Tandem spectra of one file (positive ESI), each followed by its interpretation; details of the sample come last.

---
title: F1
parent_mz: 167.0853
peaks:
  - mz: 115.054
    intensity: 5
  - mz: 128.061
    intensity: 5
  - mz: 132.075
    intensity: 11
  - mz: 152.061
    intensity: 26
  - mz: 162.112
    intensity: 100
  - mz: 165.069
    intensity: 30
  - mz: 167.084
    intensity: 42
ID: The ion is C13H11+. Some main peaks are unassigned, so the spectrum may be mixed. Elutes at 0.3 min.

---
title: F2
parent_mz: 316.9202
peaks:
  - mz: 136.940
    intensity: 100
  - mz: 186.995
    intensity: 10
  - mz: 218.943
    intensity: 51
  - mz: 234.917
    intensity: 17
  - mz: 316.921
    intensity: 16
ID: Reads as salt cluster ion (C4H9O8PNaK2+). Estimated probability 0.97. Elutes at 0.4 min.

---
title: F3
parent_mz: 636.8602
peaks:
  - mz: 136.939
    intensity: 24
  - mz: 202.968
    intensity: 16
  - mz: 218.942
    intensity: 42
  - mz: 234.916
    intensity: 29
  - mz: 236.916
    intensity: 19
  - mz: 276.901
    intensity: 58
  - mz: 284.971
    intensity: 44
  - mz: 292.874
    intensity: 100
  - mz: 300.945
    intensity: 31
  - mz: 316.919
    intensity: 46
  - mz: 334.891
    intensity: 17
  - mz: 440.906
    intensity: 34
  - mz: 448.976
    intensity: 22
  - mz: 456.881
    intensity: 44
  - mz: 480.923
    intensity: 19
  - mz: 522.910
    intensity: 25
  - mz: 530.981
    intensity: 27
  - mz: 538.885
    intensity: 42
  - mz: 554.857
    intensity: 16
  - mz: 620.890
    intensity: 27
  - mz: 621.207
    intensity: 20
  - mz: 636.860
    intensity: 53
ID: Likely inorganic or metal-containing ion. Estimated probability 0.80. Elutes at 0.4 min.

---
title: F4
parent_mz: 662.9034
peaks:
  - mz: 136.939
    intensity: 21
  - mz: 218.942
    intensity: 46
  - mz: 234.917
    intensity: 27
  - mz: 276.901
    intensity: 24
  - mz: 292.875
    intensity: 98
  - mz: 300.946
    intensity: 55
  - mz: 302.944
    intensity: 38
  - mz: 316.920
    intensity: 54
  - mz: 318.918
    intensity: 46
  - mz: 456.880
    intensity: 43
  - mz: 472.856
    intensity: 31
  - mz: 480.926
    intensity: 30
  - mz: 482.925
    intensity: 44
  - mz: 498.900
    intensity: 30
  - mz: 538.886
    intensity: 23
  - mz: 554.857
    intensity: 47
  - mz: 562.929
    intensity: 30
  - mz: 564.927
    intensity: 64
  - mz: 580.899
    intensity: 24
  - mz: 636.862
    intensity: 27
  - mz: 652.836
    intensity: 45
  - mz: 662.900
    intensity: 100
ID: Likely inorganic or metal-containing ion. Estimated probability 0.80. Elutes at 0.4 min.

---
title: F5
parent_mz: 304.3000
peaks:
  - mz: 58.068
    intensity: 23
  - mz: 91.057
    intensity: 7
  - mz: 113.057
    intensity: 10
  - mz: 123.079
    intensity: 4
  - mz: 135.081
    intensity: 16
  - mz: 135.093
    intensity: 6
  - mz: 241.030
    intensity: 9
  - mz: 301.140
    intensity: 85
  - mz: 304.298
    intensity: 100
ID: Ion formula probably C21H38N+. Some main peaks are unassigned, so the spectrum may be mixed. Elutes at 1.2 min.

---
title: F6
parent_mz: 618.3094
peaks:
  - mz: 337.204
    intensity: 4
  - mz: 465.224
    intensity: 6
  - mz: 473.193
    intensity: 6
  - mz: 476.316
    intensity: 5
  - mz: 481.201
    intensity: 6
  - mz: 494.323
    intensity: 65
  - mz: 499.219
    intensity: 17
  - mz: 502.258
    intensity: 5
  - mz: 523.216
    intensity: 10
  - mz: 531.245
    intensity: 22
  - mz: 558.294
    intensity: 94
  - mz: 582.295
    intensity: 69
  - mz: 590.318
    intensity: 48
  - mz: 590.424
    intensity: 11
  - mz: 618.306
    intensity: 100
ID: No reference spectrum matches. Ranked ion formulas (unconfirmed): C29H48NO13+ 0.12. Elutes at 1.3 min.

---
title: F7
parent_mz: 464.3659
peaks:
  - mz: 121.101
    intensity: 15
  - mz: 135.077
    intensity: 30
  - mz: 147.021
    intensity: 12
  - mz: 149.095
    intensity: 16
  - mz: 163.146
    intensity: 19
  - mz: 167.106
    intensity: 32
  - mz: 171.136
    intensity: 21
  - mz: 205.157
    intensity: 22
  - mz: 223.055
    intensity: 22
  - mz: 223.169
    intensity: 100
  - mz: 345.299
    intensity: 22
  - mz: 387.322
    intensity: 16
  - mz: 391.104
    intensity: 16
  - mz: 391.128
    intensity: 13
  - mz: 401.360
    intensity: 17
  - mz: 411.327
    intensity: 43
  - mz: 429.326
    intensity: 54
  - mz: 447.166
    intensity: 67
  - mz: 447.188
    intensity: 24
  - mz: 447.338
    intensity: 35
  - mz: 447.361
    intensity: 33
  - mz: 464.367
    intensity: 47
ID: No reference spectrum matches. Formula: undetermined. Neutral losses: NH3 to 447.338, H2O + NH3 to 429.326. Small ions: 121.101 C9H13+. Elutes at 1.5 min.

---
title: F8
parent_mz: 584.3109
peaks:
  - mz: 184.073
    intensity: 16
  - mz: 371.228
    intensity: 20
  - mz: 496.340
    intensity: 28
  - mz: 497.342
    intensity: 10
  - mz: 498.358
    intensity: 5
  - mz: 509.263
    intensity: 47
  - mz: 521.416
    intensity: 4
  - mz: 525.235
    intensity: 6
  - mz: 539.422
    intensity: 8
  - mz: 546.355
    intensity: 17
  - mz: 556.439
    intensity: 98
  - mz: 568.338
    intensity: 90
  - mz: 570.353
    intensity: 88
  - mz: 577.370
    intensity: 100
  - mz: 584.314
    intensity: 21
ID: The ion is C28H52KNO7P+. This ion alone may not settle the call. Some main peaks are unassigned, so the spectrum may be mixed. Elutes at 1.6 min.

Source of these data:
Source: Homo sapiens
Sample: material: plasma
Study: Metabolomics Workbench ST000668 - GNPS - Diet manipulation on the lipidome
